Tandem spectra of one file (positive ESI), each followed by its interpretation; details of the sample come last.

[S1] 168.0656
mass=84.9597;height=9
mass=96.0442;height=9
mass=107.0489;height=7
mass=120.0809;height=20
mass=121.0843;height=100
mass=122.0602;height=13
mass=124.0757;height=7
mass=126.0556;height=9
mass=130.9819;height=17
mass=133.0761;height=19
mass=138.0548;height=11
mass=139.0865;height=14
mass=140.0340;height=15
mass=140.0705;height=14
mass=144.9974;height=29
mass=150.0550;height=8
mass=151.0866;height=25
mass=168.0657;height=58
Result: Tentative composition C8H10NO3+. Much of the strong signal is not assigned to this ion. Retention time: 28 s.

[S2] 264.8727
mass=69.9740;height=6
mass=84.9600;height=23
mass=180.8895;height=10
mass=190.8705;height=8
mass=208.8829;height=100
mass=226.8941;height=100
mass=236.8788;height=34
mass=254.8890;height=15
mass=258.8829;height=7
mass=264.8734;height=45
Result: Likely inorganic or metal-containing ion. Retention time: 719 s.

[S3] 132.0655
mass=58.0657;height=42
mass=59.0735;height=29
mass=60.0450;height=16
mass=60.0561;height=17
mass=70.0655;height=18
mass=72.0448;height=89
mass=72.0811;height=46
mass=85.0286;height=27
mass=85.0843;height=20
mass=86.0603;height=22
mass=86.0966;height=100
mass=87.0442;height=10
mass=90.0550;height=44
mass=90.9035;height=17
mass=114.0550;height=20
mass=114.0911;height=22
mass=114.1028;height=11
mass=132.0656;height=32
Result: Ion formula C5H10NO3+; adduct and structure open. Retention time: 17 s.
Assigned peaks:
m/z 132.0656 precursor
m/z 114.0550 C5H8NO2+
m/z 90.0550 C3H8NO2+
m/z 87.0442 C4H7O2+
m/z 86.0603 C4H8NO+
m/z 85.0286 C4H5O2+
m/z 72.0448 C3H6NO+
m/z 70.0655 C4H8N+
m/z 60.0450 C2H6NO+
m/z 58.0657 C3H8N+

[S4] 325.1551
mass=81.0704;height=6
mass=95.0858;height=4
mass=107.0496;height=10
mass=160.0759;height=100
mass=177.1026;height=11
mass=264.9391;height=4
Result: [M+H]+ of C19H20N2O3; best candidate, uncertain: O=C(CCc1ccc(O)cc1)NCCc1c[nH]c2ccc(O)cc12. Retention time: 194 s.
Assigned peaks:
m/z 177.1026 C10H13N2O+
m/z 160.0759 C10H10NO+
m/z 107.0496 C7H7O+
m/z 81.0704 C6H9+
Possible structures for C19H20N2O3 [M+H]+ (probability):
0.67 O=C(CCc1ccc(O)cc1)NCCc1c[nH]c2ccc(O)cc12
0.33 none of these

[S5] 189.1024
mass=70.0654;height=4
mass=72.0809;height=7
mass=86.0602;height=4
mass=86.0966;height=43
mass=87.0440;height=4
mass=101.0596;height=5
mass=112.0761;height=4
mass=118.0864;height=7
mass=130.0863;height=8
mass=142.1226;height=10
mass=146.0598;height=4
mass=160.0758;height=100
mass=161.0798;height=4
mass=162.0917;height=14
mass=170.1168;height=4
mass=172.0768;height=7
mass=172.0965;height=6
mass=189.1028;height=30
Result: Ion C11H13N2O+, likely [M+H]+ of C11H12N2O; structure open. Retention time: 27 s.
Assigned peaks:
m/z 189.1028 precursor
m/z 172.0768 C11H10NO+
m/z 162.0917 C10H12NO+
m/z 160.0758 C10H10NO+
m/z 112.0761 C6H10NO+
m/z 86.0602 C4H8NO+
m/z 70.0654 C4H8N+
Possible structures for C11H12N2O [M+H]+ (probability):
0.21 5-Hydroxytryptoline, Oc1ccc2[nH]c3c(c2c1)CCNC3
0.79 none of these

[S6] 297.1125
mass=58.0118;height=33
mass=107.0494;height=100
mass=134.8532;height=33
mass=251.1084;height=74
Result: Tentative composition C18H17O4+. Retention time: 231 s.

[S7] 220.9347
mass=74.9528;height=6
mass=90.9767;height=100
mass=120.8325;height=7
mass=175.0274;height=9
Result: Likely inorganic or metal-containing ion. Retention time: 388 s.

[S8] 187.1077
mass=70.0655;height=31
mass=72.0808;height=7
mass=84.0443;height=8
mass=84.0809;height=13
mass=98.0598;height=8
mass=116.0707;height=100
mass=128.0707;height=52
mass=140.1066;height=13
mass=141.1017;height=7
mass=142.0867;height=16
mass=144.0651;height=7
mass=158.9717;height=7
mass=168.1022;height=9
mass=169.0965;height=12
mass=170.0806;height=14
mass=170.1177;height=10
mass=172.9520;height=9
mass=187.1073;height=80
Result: Ion C8H15N2O3+, likely [M+H]+ of C8H14N2O3; structure open. Retention time: 20 s.
Assigned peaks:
m/z 187.1073 precursor
m/z 170.0806 C8H12NO3+
m/z 169.0965 C8H13N2O2+
m/z 144.0651 C6H10NO3+
m/z 142.0867 C7H12NO2+
m/z 141.1017 C7H13N2O+
m/z 128.0707 C6H10NO2+
m/z 116.0707 C5H10NO2+
m/z 98.0598 C5H8NO+
m/z 84.0809 C5H10N+
m/z 84.0443 C4H6NO+
m/z 72.0808 C4H10N+
m/z 70.0655 C4H8N+
Possible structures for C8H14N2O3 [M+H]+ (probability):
0.27 Alanyl-proline, CC(N)C(=O)N1CCCC1C(=O)O
0.73 none of these

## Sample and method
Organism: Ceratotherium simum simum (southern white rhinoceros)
Instrument: Q Exactive
Study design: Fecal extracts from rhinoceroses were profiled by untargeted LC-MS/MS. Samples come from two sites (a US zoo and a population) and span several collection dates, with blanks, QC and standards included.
Sample: health: healthy; extract: methanol-water (1:1); material: feces; setting: zoo; latitude and longitude as deposited: 32.88 N, 117.23 W; method: C18 reverse phase, positive ESI, Q Exactive; sex: female
Study: SD Zoo - Rhino fecal samples 2019
Keywords: Rhino, fecal
Repository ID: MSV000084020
